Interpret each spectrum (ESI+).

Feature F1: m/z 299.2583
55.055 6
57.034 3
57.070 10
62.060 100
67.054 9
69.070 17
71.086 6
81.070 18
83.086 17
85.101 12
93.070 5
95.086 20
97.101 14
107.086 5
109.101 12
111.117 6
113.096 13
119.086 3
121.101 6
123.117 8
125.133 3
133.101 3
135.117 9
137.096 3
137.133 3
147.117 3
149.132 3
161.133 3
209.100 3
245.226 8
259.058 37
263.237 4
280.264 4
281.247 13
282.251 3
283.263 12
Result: Ion formula C18H35O3+; adduct and structure open. A better scan would help confirm this. Elutes at 6.9 min.

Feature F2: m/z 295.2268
55.055 10 C4H7+
67.054 26 C5H7+
69.070 25 C5H9+
71.086 15 C5H11+
79.054 18 C6H7+
81.034 16 C5H5O+
81.070 35 C6H9+
83.049 9 C5H7O+
83.086 16 C6H11+
91.054 12 C7H7+
93.070 35 C7H9+
95.049 23 C6H7O+
95.086 22 C7H11+
97.101 9 C7H13+
99.080 15 C6H11O+
105.070 20 C8H9+
107.086 28 C8H11+
109.065 9 C7H9O+
109.101 17 C8H13+
119.086 13 C9H11+
121.101 16
125.096 9 C8H13O+
133.101 19 C10H13+
135.117 18 C10H15+
147.117 20 C11H15+
149.133 14 C11H17+
151.112 46 C10H15O+
161.132 23 C12H17+
171.116 10
179.143 14 C12H19O+
185.133 10
231.211 8 C17H27+
239.143 10
241.195 10 C18H25+
277.217 100 C18H29O2+
278.221 11
Result: A weak lead: FA 18:3;O, C18H30O3, [M+H]+. Elutes at 6.8 min.

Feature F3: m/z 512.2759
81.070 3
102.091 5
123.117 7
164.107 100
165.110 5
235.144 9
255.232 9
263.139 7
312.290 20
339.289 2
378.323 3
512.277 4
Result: Fragments with one fitting formula: 164.107 C10H14NO+, 123.117 C9H15+. No confident formula. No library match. Elutes at 6.8 min.

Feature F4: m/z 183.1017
55.055 3 C4H7+
67.054 2 C5H7+
72.081 1
79.054 1 C6H7+
81.033 1 C5H5O+
81.070 1 C6H9+
83.049 3 C5H7O+
91.054 1 C7H7+
93.034 1 C6H5O+
93.070 2 C7H9+
95.049 4 C6H7O+
95.086 3 C7H11+
97.065 2 C6H9O+
109.101 2 C8H13+
111.044 11 C6H7O2+
111.080 1 C7H11O+
113.964 1
119.086 3 C9H11+
121.065 1 C8H9O+
123.044 13 C7H7O2+
123.080 3 C8H11O+
124.076 1
125.024 1 C6H5O3+
125.060 12 C7H9O2+
137.096 4 C9H13O+
139.075 15 C8H11O2+
141.055 3 C7H9O3+
142.050 4
142.086 2
147.080 2 C10H11O+
155.085 1
157.086 2 C8H13O3+
165.091 12 C10H13O2+
166.085 4
167.070 9 C9H11O3+
183.102 100 precursor
Result: Likely formula C10H14O3 ([M+H]+, ion C10H15O3+). Elutes at 6.8 min.

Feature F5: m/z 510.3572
57.070 3
69.070 10 C5H9+
81.070 3
83.085 4 C6H11+
95.086 4
97.101 3
104.107 8 C5H14NO+
107.086 2
109.101 2
135.117 2
149.132 3
157.101 18 C12H13+
159.117 21 C12H15+
171.117 6 C13H15+
184.073 12 C9H12O4+•
197.132 2
200.165 3
253.195 3
313.274 3
339.289 12 C21H39O3+
377.320 100 C28H41+
378.323 15
510.354 2 precursor
Result: Tentative composition C32H48NO4+. Elutes at 6.7 min.

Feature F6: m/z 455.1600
57.070 1 C4H9+
59.061 1
69.034 2 C4H5O+
69.070 2 C5H9+
81.070 1 C6H9+
83.049 2 C5H7O+
83.086 1 C6H11+
85.028 1 C4H5O2+
95.086 2 C7H11+
107.086 1 C8H11+
109.101 1 C8H13+
111.044 1 C6H7O2+
119.086 5 C9H11+
129.055 1 C6H9O3+
135.081 3 C9H11O+
138.091 1
179.068 2 C8H12NaO3+
197.013 1
215.023 5 C11H9ClNaO+
225.007 5 C12H7ClNaO+
233.033 1 C11H11ClNaO2+
238.039 1
243.018 13 C12H9ClNaO2+
261.029 1 C12H11ClNaO3+
263.128 5 C15H19O4+
266.034 5 C13H11ClO4+•
282.279 2
313.273 1
323.169 1
341.178 2
369.173 4
387.184 2
410.201 1
415.179 16
419.184 1 C24H28NaO5+
455.160 100 precursor
Result: Likely formula C24H29ClO5 ([M+Na]+, ion C24H29ClNaO5+). A better scan would help confirm this. Elutes at 6.8 min.

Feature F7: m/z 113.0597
53.003 2
67.054 2
68.050 4
69.034 63 C4H5O+
69.070 4 C5H9+
70.029 8
70.037 2
70.065 2
71.049 1
79.054 4
86.060 1
95.049 2
96.008 5
96.081 5
97.065 1
113.060 100 precursor
Result: Tentatively (Hydroxyethyl)methacrylate, C=C(C)C(=O)OCCO (C6H10O3, [M+H-H2O]+). Elutes at 6.9 min.
Candidates for C6H10O3 [M+H-H2O]+, with the chance of each: (Hydroxyethyl)methacrylate, C=C(C)C(=O)OCCO 67%; not listed 33%

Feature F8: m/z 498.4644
72.081 2
99.081 3
135.081 2
156.138 93 C9H18NO+
157.142 4
170.154 7 C10H20NO+
236.149 5
326.305 5 C20H40NO2+
351.184 2
480.452 2
481.436 3
498.463 100 precursor
Result: Likely formula C29H59N3O3 ([M+H]+, ion C29H60N3O3+). Elutes at 6.8 min.

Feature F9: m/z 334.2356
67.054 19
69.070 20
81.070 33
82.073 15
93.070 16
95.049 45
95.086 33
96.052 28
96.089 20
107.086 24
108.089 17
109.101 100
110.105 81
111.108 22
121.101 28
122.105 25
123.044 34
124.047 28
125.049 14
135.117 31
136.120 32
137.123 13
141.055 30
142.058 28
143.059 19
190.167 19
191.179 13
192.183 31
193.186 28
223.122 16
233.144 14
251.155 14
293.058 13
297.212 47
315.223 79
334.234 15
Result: Ion formula C18H33NNaO3+; adduct and structure open. Another ion of the same compound would help confirm this. Some main peaks are unassigned, so the spectrum may be mixed. Elutes at 6.8 min.

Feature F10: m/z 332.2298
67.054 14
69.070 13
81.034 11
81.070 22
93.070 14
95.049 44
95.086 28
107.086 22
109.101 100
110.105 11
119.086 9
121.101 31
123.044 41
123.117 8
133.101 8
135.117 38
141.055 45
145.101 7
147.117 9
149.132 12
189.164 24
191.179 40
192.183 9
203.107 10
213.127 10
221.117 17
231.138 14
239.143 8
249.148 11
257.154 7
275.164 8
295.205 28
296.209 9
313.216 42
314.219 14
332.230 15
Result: Fragments with one fitting formula: 149.132 C11H17+, 147.117 C11H15+, 135.117 C10H15+, 133.101 C10H13+, 123.117 C9H15+, 123.044 C7H7O2+, 119.086 C9H11+, 109.101 C8H13+, 107.086 C8H11+, 95.086 C7H11+, 95.049 C6H7O+, 93.070 C7H9+, 81.070 C6H9+, 81.034 C5H5O+, 69.070 C5H9+, 67.054 C5H7+. No confident formula. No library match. Elutes at 6.8 min.

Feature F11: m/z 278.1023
55.055 6 C4H7+
67.054 17 C5H7+
69.070 10 C5H9+
71.086 7 C5H11+
79.054 17 C6H7+
81.070 24 C6H9+
83.086 6 C6H11+
91.054 9 C7H7+
93.070 51 C7H9+
95.049 6 C6H7O+
95.085 38 C7H11+
105.070 8 C8H9+
107.086 21 C8H11+
109.101 9 C8H13+
119.085 7 C9H11+
121.065 100 C8H9O+
121.101 17
124.003 11
133.101 8 C10H13+
135.117 18
138.019 22 C6H4NO3+
147.117 8 C11H15+
149.132 11
151.112 8
156.029 8 C6H6NO4+
161.132 8
163.148 6
179.143 7
184.024 28 C7H6NO5+
190.086 9 C11H12NO2+
200.071 6 C12H10NO2+
202.035 26
218.081 12 C12H12NO3+
235.169 11
236.173 6
278.102 7 precursor
Result: [M+H]+ of C14H15NO5, probably MCA17-1, CC=CC=CC=CC(O)=C1C(=O)NC(CC(=O)O)C1=O. Elutes at 6.7 min.
Candidates for C14H15NO5 [M+H]+, with the chance of each: MCA17-1, CC=CC=CC=CC(O)=C1C(=O)NC(CC(=O)O)C1=O 71%; not listed 29%

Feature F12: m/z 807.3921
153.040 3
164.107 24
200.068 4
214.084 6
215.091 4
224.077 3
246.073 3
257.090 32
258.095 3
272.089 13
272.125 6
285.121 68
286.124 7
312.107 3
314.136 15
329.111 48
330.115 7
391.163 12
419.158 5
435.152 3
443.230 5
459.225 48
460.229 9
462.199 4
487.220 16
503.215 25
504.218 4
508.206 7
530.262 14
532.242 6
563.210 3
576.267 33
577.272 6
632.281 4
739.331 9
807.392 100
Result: Losses from the precursor: C5H8 to 739.331. Fragments with one fitting formula: 164.107 C10H14NO+. No confident formula. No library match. Elutes at 6.8 min.

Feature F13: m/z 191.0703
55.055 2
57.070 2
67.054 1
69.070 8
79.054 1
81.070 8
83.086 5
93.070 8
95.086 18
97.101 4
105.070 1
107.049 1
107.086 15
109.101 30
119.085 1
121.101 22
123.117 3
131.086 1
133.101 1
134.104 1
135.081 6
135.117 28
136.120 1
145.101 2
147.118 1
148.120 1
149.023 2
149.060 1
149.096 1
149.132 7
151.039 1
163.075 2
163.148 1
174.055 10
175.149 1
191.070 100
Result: Ion formula C11H11O3+; adduct and structure open. A better scan would help confirm this. Elutes at 6.8 min.

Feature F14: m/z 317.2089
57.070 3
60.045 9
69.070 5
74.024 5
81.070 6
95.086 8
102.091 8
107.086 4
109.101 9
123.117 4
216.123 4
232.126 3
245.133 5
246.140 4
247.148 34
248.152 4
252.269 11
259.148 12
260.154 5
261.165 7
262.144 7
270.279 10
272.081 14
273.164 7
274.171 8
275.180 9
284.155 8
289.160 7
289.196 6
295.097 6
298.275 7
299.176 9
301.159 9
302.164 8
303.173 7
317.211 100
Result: Fragments with one fitting formula: 123.117 C9H15+, 109.101 C8H13+, 107.086 C8H11+, 102.091 C5H12NO+, 95.086 C7H11+, 81.070 C6H9+, 74.024 C2H4NO2+, 69.070 C5H9+, 60.045 C2H6NO+, 57.070 C4H9+. No confident formula. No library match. Elutes at 6.7 min.

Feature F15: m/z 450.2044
107.049 5 C7H7O+
107.086 3
119.086 82 C9H11+
120.089 4
121.065 2
135.080 10 C9H11O+
164.071 3
164.107 100 C10H14NO+
433.177 4
Result: Tentative composition C24H33ClNO5+. Another ion of the same compound would help confirm this. Elutes at 6.8 min.

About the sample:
Species: Alternaria
Acquired on: Q Exactive
Study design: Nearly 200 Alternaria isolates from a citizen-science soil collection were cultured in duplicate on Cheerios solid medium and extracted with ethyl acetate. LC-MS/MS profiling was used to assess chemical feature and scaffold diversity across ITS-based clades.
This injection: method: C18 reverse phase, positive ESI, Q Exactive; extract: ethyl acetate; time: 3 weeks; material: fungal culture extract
Study: Chemical and Genetic Fungal Diversity
MassIVE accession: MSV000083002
